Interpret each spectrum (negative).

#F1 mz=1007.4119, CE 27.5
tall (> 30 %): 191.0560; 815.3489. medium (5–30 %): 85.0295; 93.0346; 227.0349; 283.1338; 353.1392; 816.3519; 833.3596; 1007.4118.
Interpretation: By mass alone: 93.0346 C6H5O-, 85.0295 C4H5O2-. Formula: undetermined. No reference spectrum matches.

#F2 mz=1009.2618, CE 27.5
tall (> 30 %): 300.0273 [C15H8O7-•]; 301.0349 [C15H9O7-]; 447.0928 [C21H19O11-]. medium (5–30 %): 133.0296 [C8H5O2-]; 151.0036; 191.0560 [C7H11O6-]; 243.0296 [C13H7O5-]; 255.0297; 271.0246; 448.0958.
Interpretation: Tentative composition C48H49O24-. Class: Flavonoids.

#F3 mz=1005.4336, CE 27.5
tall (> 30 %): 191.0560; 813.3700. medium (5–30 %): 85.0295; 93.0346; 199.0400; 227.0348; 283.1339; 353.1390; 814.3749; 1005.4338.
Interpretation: By mass alone: 93.0346 C6H5O-, 85.0295 C4H5O2-. Formula: undetermined. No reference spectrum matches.

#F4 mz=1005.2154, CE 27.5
tall (> 30 %): 191.0560 [C7H11O6-]; 371.0559; 373.0351; 415.0455; 651.0992 [C31H23O16-]; 813.1521 [C37H33O21- (loss of C7H12O6)]; 843.1624 [C38H35O22- (loss of C6H10O5)]; 1005.2141 [C44H45O27- (precursor)]. medium (5–30 %): 85.0295 [C4H5O2-]; 607.1088 [C30H23O14-].
Interpretation: Tentative composition C44H45O27-.

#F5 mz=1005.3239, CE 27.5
tall (> 30 %): 135.0453 [C8H7O2-]; 137.0244 [C7H5O3-]; 161.0244 [C9H5O3-]; 191.0560 [C7H11O6-]; 467.1555 [C22H27O11-]; 537.1610. medium (5–30 %): 93.0345 [C6H5O-]; 133.0296 [C8H5O2-]; 173.0454 [C7H9O5-]; 179.0349 [C9H7O4-].
Interpretation: Tentative composition C47H57O24-.

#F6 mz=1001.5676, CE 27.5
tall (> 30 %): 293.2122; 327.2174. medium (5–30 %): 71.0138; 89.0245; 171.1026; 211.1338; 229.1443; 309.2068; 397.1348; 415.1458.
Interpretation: By mass alone: 89.0245 C3H5O3-, 71.0138 C3H3O2-. Formula: undetermined. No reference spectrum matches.

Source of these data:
Source given for the study: Nyssa sinensis
Mass spectrometer: Q Exactive
Project: Reference metabolome of Nyssa sinensis, several tissues, redundant spectra removed
